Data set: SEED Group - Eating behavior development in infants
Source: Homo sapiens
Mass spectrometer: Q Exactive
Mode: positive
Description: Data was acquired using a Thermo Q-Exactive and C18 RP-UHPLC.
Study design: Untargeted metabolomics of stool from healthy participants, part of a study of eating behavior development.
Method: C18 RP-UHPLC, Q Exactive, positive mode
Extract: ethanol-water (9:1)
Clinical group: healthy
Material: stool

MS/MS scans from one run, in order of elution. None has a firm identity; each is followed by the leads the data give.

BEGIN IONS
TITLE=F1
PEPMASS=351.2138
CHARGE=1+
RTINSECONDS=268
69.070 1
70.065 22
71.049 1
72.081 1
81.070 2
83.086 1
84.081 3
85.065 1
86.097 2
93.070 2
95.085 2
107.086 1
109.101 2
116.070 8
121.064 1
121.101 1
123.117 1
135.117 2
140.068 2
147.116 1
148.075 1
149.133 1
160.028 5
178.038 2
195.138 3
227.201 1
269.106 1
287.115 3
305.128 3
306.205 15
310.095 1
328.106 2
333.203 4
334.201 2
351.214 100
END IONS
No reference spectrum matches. Formula: undetermined. Neutral losses: H2O to 333.203. Low-mass fragments fit 147.116 C11H15+, 135.117 C10H15+, 123.117 C9H15+, 121.101 C9H13+, 116.070 C5H10NO2+, 109.101 C8H13+, 107.086 C8H11+, 95.085 C7H11+, 93.070 C7H9+, 86.097 C5H12N+, 84.081 C5H10N+, 81.070 C6H9+, 70.065 C4H8N+, 69.070 C5H9+. Often a marker: 70.065 (proline immonium); isomers are possible.

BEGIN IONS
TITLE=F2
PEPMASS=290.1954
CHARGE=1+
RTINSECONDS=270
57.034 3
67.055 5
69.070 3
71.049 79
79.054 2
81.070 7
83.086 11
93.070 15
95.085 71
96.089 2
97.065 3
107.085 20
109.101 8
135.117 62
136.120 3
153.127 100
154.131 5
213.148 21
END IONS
Likely formula C14H24O5 ([M+NH4]+, ion C14H28NO5+).
Fragment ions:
  67.055 C5H7+
  71.049 C4H7O+
  81.070 C6H9+
  83.086 C6H11+
  93.070 C7H9+
  95.085 C7H11+
  107.085 C8H11+
  109.101 C8H13+
  135.117 C10H15+
  153.127 C10H17O+
  213.148 C12H21O3+ (C2H7NO2 lost)

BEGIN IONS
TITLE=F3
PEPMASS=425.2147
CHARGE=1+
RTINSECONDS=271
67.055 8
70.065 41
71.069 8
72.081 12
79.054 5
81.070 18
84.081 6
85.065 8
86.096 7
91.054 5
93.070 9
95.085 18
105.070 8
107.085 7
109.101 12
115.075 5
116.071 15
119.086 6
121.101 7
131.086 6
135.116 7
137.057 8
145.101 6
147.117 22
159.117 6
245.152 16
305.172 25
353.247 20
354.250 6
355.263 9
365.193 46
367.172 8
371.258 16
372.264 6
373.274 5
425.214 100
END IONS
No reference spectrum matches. Formula: undetermined. Neutral losses: C2H4O2 to 365.193, C6H12O6 to 245.152. Low-mass fragments fit 159.117 C12H15+, 147.117 C11H15+, 145.101 C11H13+, 135.116 C10H15+, 131.086 C10H11+, 121.101 C9H13+, 119.086 C9H11+, 116.071 C5H10NO2+, 115.075 C6H11O2+, 109.101 C8H13+, 107.085 C8H11+, 105.070 C8H9+, 95.085 C7H11+, 93.070 C7H9+, 91.054 C7H7+, 86.096 C5H12N+, 85.065 C5H9O+, 84.081 C5H10N+, 81.070 C6H9+, 79.054 C6H7+, 72.081 C4H10N+, 70.065 C4H8N+, 67.055 C5H7+. Often a marker: 86.096 (leucine or isoleucine immonium), 70.065 (proline immonium); isomers are possible.

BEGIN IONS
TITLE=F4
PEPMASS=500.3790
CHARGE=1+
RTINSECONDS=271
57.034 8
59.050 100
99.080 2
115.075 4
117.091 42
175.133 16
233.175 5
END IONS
Likely PPG (8), CC(O)COC(C)COC(C)COC(C)COC(C)COC(C)COC(C)COC(C)CO (C24H50O9, [M+NH4]+). Class: Organooxygen compounds.
Candidates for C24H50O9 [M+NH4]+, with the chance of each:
  PPG (8), CC(O)COC(C)COC(C)COC(C)COC(C)COC(C)COC(C)COC(C)CO 0.72
  CC(O)COC(C)COC(C)COC(C)COCC(C)OCC(C)OCC(C)OCC(C)O 0.06
  other 0.22
Fragment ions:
  57.034 C3H5O+
  59.050 C3H7O+
  115.075 C6H11O2+
  117.091 C6H13O2+
  175.133 C9H19O3+
  233.175 C12H25O4+

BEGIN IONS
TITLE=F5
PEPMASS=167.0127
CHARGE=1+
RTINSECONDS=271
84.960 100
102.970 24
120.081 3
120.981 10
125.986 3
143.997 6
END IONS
Reads as inorganic or metal-containing ion.

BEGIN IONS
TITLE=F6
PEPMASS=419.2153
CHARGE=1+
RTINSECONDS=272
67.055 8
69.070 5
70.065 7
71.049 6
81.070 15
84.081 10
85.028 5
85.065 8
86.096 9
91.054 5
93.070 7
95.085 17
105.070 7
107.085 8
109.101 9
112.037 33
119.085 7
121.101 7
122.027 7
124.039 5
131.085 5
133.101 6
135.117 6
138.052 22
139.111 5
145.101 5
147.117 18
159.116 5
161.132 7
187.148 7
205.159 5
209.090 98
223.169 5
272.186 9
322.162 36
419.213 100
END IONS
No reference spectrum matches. Formula: undetermined. Low-mass fragments fit 161.132 C12H17+, 147.117 C11H15+, 145.101 C11H13+, 135.117 C10H15+, 131.085 C10H11+, 124.039 C6H6NO2+, 121.101 C9H13+, 119.085 C9H11+, 109.101 C8H13+, 107.085 C8H11+, 105.070 C8H9+, 95.085 C7H11+, 93.070 C7H9+, 91.054 C7H7+, 86.096 C5H12N+, 85.065 C5H9O+, 85.028 C4H5O2+, 84.081 C5H10N+, 81.070 C6H9+, 71.049 C4H7O+, 70.065 C4H8N+, 69.070 C5H9+, 67.055 C5H7+.

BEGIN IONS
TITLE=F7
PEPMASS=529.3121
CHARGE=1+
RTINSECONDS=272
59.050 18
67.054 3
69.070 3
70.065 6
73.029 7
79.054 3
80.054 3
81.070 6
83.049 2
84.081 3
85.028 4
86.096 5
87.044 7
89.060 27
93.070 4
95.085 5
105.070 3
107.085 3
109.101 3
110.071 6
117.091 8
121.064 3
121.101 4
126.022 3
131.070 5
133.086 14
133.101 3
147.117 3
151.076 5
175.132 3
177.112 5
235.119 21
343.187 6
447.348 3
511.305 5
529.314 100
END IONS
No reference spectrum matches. Formula: undetermined. Low-mass fragments fit 147.117 C11H15+, 121.101 C9H13+, 117.091 C6H13O2+, 110.071 C5H8N3+, 109.101 C8H13+, 107.085 C8H11+, 105.070 C8H9+, 95.085 C7H11+, 93.070 C7H9+, 89.060 C4H9O2+, 87.044 C4H7O2+, 86.096 C5H12N+, 85.028 C4H5O2+, 84.081 C5H10N+, 83.049 C5H7O+, 81.070 C6H9+, 79.054 C6H7+, 73.029 C3H5O2+, 70.065 C4H8N+, 69.070 C5H9+, 67.054 C5H7+, 59.050 C3H7O+. Often a marker: 110.071 (histidine immonium), 89.060 (polyethylene glycol unit), 86.096 (leucine or isoleucine immonium); isomers are possible.

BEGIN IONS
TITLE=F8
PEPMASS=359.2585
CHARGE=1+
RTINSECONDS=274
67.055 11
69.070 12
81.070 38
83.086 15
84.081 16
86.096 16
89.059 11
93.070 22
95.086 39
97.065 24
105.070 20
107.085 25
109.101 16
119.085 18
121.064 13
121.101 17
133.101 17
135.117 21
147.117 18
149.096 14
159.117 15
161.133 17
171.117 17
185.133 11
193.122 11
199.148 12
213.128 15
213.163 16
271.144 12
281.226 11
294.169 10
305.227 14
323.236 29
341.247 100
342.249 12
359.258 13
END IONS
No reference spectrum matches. Formula: undetermined. Neutral losses: H2O to 341.247, 3 H2O to 305.227. Low-mass fragments fit 171.117 C13H15+, 161.133 C12H17+, 159.117 C12H15+, 147.117 C11H15+, 135.117 C10H15+, 121.101 C9H13+, 119.085 C9H11+, 109.101 C8H13+, 107.085 C8H11+, 105.070 C8H9+, 97.065 C6H9O+, 95.086 C7H11+, 93.070 C7H9+, 89.059 C4H9O2+, 86.096 C5H12N+, 84.081 C5H10N+, 83.086 C6H11+, 81.070 C6H9+, 69.070 C5H9+, 67.055 C5H7+. Often a marker: 86.096 (leucine or isoleucine immonium), 84.081 (lysine or pipecolate immonium); isomers are possible.

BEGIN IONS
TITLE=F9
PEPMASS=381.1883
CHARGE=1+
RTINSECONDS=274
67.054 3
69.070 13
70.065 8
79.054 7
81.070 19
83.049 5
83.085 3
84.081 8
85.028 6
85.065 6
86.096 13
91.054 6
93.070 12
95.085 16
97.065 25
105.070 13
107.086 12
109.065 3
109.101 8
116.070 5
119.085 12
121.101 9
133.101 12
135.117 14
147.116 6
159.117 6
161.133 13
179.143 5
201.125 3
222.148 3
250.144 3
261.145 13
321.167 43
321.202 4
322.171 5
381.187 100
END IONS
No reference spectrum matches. Formula: undetermined. Neutral losses: C2H4O2 to 321.167. Low-mass fragments fit 161.133 C12H17+, 159.117 C12H15+, 147.116 C11H15+, 135.117 C10H15+, 121.101 C9H13+, 119.085 C9H11+, 116.070 C5H10NO2+, 109.101 C8H13+, 107.086 C8H11+, 105.070 C8H9+, 97.065 C6H9O+, 95.085 C7H11+, 93.070 C7H9+, 91.054 C7H7+, 86.096 C5H12N+, 85.065 C5H9O+, 85.028 C4H5O2+, 84.081 C5H10N+, 83.085 C6H11+, 81.070 C6H9+, 79.054 C6H7+, 70.065 C4H8N+, 69.070 C5H9+, 67.054 C5H7+. Often a marker: 86.096 (leucine or isoleucine immonium), 84.081 (lysine or pipecolate immonium), 70.065 (proline immonium); isomers are possible.

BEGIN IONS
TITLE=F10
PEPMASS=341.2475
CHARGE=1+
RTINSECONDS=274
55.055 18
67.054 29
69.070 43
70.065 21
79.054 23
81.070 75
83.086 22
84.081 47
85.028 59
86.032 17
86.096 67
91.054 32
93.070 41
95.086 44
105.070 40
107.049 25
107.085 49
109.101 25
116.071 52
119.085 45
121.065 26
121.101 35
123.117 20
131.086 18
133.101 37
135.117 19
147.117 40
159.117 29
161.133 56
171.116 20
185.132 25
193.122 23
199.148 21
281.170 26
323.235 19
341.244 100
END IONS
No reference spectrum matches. Formula: undetermined. Low-mass fragments fit 171.116 C13H15+, 161.133 C12H17+, 159.117 C12H15+, 147.117 C11H15+, 135.117 C10H15+, 131.086 C10H11+, 123.117 C9H15+, 121.101 C9H13+, 121.065 C8H9O+, 119.085 C9H11+, 116.071 C5H10NO2+, 109.101 C8H13+, 107.085 C8H11+, 107.049 C7H7O+, 105.070 C8H9+, 95.086 C7H11+, 93.070 C7H9+, 91.054 C7H7+, 86.096 C5H12N+, 85.028 C4H5O2+, 84.081 C5H10N+, 83.086 C6H11+, 81.070 C6H9+, 79.054 C6H7+, 70.065 C4H8N+, 69.070 C5H9+, 67.054 C5H7+, 55.055 C4H7+. Often a marker: 91.054 (benzyl or tropylium), 86.096 (leucine or isoleucine immonium), 84.081 (lysine or pipecolate immonium); isomers are possible.

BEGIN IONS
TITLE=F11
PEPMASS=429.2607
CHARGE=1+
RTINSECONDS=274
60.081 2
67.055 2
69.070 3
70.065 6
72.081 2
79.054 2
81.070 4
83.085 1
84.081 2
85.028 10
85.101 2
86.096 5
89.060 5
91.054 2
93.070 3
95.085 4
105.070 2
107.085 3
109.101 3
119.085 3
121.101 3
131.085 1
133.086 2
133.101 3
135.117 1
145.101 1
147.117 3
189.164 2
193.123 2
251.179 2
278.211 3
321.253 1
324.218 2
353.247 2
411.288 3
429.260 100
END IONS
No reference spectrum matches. Formula: undetermined. Low-mass fragments fit 147.117 C11H15+, 145.101 C11H13+, 135.117 C10H15+, 131.085 C10H11+, 121.101 C9H13+, 119.085 C9H11+, 109.101 C8H13+, 107.085 C8H11+, 105.070 C8H9+, 95.085 C7H11+, 93.070 C7H9+, 91.054 C7H7+, 89.060 C4H9O2+, 86.096 C5H12N+, 85.101 C6H13+, 85.028 C4H5O2+, 84.081 C5H10N+, 83.085 C6H11+, 81.070 C6H9+, 79.054 C6H7+, 72.081 C4H10N+, 70.065 C4H8N+, 69.070 C5H9+, 67.055 C5H7+, 60.081 C3H10N+. Often a marker: 89.060 (polyethylene glycol unit), 86.096 (leucine or isoleucine immonium), 85.028 (the acylcarnitine marker); isomers are possible.

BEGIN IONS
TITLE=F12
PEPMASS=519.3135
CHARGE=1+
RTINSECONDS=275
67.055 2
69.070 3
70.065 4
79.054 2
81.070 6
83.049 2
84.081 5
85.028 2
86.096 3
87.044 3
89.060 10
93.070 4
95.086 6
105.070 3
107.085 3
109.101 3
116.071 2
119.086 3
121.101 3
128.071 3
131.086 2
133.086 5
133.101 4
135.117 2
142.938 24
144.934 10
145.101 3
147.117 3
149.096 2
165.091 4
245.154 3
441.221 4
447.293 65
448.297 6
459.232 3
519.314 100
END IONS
Likely formula C24H48O10 ([M+Na]+, ion C24H48NaO10+). This scan alone may not settle the call.
Candidates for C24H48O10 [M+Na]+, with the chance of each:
  CCCCCCCOCCOCCOCCOCCOCCOCCOCCOCCC(=O)O 0.22
  CCCCCCCCCCCC(=O)OCC(O)COCC(O)COCC(O)COCC(O)CO 0.04
  CCCCCCC(OCC(O)CO)C(O)C(O)C(CCCCCCCC(=O)O)OCC(O)CO 0.03
  other 0.71
Fragment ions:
  69.070 C5H9+
  81.070 C6H9+
  87.044 C4H7O2+
  89.060 C4H9O2+
  93.070 C7H9+
  95.086 C7H11+
  105.070 C8H9+
  107.085 C8H11+
  109.101 C8H13+
  119.086 C9H11+
  121.101 C9H13+
  145.101 C11H13+
  147.117 C11H15+
  165.091 C10H13O2+
  245.154 C16H21O2+
  519.314 C24H48NaO10+ (precursor)

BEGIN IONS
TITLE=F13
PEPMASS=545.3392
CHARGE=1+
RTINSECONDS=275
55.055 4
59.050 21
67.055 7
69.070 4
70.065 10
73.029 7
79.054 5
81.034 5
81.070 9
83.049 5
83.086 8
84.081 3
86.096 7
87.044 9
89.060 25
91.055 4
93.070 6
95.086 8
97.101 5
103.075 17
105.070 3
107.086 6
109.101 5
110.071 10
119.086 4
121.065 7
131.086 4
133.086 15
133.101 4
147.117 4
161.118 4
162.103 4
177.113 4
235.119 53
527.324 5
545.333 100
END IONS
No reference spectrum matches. Formula: undetermined. Low-mass fragments fit 161.118 C8H17O3+, 147.117 C11H15+, 131.086 C10H11+, 121.065 C8H9O+, 119.086 C9H11+, 110.071 C5H8N3+, 109.101 C8H13+, 107.086 C8H11+, 105.070 C8H9+, 103.075 C5H11O2+, 97.101 C7H13+, 95.086 C7H11+, 93.070 C7H9+, 91.055 C7H7+, 89.060 C4H9O2+, 87.044 C4H7O2+, 86.096 C5H12N+, 84.081 C5H10N+, 83.086 C6H11+, 83.049 C5H7O+, 81.070 C6H9+, 81.034 C5H5O+, 79.054 C6H7+, 73.029 C3H5O2+, 70.065 C4H8N+, 69.070 C5H9+, 67.055 C5H7+, 59.050 C3H7O+, 55.055 C4H7+. Often a marker: 110.071 (histidine immonium), 89.060 (polyethylene glycol unit), 70.065 (proline immonium); isomers are possible.

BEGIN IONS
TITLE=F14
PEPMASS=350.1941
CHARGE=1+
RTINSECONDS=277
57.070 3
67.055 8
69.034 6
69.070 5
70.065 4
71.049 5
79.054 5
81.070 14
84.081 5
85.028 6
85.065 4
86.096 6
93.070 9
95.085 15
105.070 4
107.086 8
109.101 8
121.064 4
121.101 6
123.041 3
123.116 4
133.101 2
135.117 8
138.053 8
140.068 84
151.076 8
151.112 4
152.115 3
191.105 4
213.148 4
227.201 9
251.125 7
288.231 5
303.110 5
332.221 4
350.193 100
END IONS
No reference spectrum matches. Formula: undetermined. Low-mass fragments fit 135.117 C10H15+, 121.101 C9H13+, 109.101 C8H13+, 107.086 C8H11+, 95.085 C7H11+, 93.070 C7H9+, 86.096 C5H12N+, 85.028 C4H5O2+, 84.081 C5H10N+, 81.070 C6H9+, 79.054 C6H7+, 71.049 C4H7O+, 69.070 C5H9+, 69.034 C4H5O+, 67.055 C5H7+.

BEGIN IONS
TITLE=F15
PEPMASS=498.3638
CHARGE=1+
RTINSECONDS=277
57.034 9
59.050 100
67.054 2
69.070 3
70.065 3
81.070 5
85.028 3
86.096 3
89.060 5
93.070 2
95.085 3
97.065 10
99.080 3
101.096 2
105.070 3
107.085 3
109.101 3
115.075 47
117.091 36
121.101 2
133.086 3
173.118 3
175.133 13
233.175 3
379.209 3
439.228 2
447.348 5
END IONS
Likely formula C24H48O9 ([M+NH4]+, ion C24H52NO9+). Class: Organooxygen compounds.
Fragment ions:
  57.034 C3H5O+
  59.050 C3H7O+
  81.070 C6H9+
  89.060 C4H9O2+
  97.065 C6H9O+
  115.075 C6H11O2+
  117.091 C6H13O2+
  175.133 C9H19O3+

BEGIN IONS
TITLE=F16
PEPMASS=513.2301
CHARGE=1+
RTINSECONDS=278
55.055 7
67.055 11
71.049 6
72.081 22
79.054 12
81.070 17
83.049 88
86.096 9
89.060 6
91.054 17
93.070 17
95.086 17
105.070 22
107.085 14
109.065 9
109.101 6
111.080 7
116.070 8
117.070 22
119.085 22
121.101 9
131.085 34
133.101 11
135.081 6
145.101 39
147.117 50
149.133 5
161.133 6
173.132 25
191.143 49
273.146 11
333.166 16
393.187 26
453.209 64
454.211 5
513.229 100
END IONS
Likely formula C23H38O11 ([M+Na]+, ion C23H38NaO11+). Another ion of the same compound would help confirm this.
Fragment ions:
  55.055 C4H7+
  67.055 C5H7+
  71.049 C4H7O+
  79.054 C6H7+
  81.070 C6H9+
  83.049 C5H7O+
  89.060 C4H9O2+
  91.054 C7H7+
  93.070 C7H9+
  95.086 C7H11+
  105.070 C8H9+
  107.085 C8H11+
  109.065 C7H9O+
  109.101 C8H13+
  111.080 C7H11O+
  117.070 C9H9+
  119.085 C9H11+
  121.101 C9H13+
  131.085 C10H11+
  135.081 C9H11O+
  145.101 C11H13+
  147.117 C11H15+
  149.133 C11H17+
  161.133 C12H17+
  173.132 C13H17+
  191.143 C13H19O+
  273.146 C15H22NaO3+
  333.166 C17H26NaO5+
  393.187 C19H30NaO7+
  453.209 C21H34NaO9+ (C2H4O2 lost)
  513.229 C23H38NaO11+ (precursor)
